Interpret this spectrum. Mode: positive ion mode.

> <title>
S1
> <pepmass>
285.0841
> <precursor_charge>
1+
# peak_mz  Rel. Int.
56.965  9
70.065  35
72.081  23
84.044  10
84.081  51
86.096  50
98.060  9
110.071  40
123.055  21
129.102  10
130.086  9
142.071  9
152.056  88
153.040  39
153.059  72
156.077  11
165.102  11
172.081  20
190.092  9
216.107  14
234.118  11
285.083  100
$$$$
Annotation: Ion formula C10H18KN2O5+; adduct and structure open. This ion alone may not settle the call. tR 24 s.

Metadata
Organism: Mus musculus
Acquired on: Q Exactive
This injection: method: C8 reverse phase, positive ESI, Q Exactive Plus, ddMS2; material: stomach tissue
Study: Mice GIMap Stomach Positive
Repository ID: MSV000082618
